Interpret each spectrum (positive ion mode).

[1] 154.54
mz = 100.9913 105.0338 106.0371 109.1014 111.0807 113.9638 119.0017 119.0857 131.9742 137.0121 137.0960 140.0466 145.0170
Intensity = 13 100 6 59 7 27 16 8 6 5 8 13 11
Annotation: No confident match or formula. RT 2.6 min.

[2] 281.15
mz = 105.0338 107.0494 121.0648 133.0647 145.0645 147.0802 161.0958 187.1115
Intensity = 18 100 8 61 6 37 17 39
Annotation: Fragments with one fitting formula: 121.0648 C8H9O+, 107.0494 C7H7O+. RT 2.6 min.

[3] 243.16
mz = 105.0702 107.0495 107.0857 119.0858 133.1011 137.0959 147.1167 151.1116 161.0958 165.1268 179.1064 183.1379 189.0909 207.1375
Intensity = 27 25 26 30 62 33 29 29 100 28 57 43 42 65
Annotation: Fragments with one fitting formula: 151.1116 C10H15O+, 107.0857 C8H11+. RT 2.6 min.

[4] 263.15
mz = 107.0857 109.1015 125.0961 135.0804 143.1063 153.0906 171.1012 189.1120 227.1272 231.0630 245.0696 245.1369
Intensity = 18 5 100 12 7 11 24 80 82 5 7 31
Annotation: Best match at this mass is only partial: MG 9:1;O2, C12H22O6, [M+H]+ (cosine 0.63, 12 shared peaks). Fragments with one fitting formula: 125.0961 C8H13O+. RT 2.7 min.

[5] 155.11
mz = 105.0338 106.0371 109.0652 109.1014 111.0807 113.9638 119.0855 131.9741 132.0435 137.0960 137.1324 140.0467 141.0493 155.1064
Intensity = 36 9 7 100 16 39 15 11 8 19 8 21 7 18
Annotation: No annotation. RT 2.7 min.

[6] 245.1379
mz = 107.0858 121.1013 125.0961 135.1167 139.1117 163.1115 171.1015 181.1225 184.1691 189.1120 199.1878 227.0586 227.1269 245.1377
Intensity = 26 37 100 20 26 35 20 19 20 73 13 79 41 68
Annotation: Fragments with one fitting formula: 139.1117 C9H15O+, 125.0961 C8H13O+, 107.0858 C8H11+. RT 2.7 min.

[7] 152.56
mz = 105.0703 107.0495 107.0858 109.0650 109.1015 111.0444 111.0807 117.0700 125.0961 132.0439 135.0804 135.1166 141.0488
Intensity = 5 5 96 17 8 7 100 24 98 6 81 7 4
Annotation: No confident match or formula. RT 2.7 min.

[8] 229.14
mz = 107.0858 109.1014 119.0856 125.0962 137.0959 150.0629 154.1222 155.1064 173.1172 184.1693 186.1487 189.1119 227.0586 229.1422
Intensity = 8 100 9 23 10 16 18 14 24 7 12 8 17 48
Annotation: No confident match or formula. RT 2.7 min.

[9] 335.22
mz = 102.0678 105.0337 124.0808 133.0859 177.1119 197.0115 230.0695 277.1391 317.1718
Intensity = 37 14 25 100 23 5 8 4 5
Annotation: Fragments with one fitting formula: 133.0859 C6H13O3+. Commonly read as 133.0859 (polyethylene glycol unit), though other structures fit. RT 2.7 min.

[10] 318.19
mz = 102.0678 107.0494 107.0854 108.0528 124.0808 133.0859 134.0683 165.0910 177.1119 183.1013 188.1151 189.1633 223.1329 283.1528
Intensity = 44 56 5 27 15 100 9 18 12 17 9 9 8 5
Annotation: Fragments with one fitting formula: 133.0859 C6H13O3+, 107.0854 C8H11+, 107.0494 C7H7O+. Commonly read as 133.0859 (polyethylene glycol unit), though other structures fit. RT 2.7 min.

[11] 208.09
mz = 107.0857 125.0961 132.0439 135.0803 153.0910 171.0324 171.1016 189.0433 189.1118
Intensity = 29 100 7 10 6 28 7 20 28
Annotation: Fragments with one fitting formula: 107.0857 C8H11+. RT 2.7 min.

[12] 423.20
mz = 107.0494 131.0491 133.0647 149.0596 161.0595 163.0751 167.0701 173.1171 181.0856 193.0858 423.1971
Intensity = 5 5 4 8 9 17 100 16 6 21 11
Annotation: Not annotated. RT 2.8 min.

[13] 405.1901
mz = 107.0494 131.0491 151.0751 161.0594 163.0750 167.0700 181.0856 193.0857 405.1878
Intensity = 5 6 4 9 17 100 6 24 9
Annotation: Fragments with one fitting formula: 107.0494 C7H7O+. RT 2.8 min.

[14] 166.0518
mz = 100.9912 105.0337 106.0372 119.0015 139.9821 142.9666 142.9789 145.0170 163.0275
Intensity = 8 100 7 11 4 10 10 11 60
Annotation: Probably not a sample metabolite as such: calcium adduct ion, CaC5H13NONa+. Estimated probability 0.60. RT 2.8 min.

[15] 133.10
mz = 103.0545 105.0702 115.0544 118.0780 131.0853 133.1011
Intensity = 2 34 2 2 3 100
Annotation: Fragments with one fitting formula: 131.0853 C10H11+, 105.0702 C8H9+, 103.0545 C8H7+. RT 2.8 min.

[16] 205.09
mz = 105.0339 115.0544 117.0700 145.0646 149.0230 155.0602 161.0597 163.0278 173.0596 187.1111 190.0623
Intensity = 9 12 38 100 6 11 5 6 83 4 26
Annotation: Probably not a sample metabolite as such: calcium adduct ion, CaC11H17O+. Estimated probability 0.55. RT 2.8 min.

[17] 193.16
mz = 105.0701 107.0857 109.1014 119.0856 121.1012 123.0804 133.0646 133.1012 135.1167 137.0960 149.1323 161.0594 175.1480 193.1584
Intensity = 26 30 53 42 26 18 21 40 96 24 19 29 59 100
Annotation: Fragments with one fitting formula: 135.1167 C10H15+, 119.0856 C9H11+, 109.1014 C8H13+. RT 2.8 min.

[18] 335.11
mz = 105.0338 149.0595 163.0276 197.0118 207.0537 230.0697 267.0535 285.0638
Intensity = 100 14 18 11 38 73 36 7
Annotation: Likely metal adduct ion. Estimated probability 0.52. RT 2.8 min.

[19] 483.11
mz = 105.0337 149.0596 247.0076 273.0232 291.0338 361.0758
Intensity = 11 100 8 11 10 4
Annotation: Unknown. RT 2.8 min.

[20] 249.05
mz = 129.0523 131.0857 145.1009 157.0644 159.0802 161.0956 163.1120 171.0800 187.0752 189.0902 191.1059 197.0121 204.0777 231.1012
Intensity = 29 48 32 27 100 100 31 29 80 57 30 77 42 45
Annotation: No confident match or formula. RT 2.8 min.

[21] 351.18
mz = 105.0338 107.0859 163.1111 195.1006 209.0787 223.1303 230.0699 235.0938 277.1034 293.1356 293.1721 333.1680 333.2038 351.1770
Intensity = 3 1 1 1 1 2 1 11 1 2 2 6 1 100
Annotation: Fragments with one fitting formula: 107.0859 C8H11+. RT 2.8 min.

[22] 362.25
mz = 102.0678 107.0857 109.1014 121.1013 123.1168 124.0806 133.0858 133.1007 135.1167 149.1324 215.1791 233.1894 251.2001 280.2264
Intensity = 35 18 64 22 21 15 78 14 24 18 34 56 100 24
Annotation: Fragments with one fitting formula: 135.1167 C10H15+, 133.0858 C6H13O3+, 109.1014 C8H13+. Commonly read as 133.0858 (polyethylene glycol unit), though other structures fit. RT 2.9 min.

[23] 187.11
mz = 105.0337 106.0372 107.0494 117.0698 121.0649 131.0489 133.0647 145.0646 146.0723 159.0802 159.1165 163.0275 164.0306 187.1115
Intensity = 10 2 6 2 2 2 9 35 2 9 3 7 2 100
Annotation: Fragments with one fitting formula: 159.1165 C12H15+, 121.0649 C8H9O+, 107.0494 C7H7O+. RT 2.9 min.

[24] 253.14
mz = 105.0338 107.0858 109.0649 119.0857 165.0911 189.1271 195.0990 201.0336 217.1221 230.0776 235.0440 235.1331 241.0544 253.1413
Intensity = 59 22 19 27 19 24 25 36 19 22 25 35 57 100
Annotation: Not annotated. RT 2.9 min.

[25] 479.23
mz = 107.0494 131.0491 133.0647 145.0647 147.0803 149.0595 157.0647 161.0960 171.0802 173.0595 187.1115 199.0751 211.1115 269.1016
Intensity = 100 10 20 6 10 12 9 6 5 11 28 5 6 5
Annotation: Fragments with one fitting formula: 107.0494 C7H7O+. RT 2.9 min.

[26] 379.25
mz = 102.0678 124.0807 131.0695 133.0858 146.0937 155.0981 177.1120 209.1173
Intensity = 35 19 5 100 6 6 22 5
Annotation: Fragments with one fitting formula: 133.0858 C6H13O3+. Commonly read as 133.0858 (polyethylene glycol unit), though other structures fit. RT 2.9 min.

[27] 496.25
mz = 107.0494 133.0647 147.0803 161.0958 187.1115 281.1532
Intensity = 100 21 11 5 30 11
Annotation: Fragments with one fitting formula: 107.0494 C7H7O+. RT 2.9 min.

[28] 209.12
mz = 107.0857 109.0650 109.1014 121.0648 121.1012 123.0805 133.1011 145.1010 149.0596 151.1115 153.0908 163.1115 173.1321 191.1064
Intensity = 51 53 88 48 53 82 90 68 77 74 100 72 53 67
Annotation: No annotation. RT 2.9 min.

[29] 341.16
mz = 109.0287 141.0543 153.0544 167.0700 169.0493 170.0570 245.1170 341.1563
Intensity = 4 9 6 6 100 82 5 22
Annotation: Unknown. RT 2.9 min.

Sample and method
Listed for the study as a whole: Homo sapiens, Felis catus
Acquired on: qExactive
Method: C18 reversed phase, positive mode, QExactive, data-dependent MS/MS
Extract: 70% methanol swab extract
Title: Fermentation Festival Samples GNPS
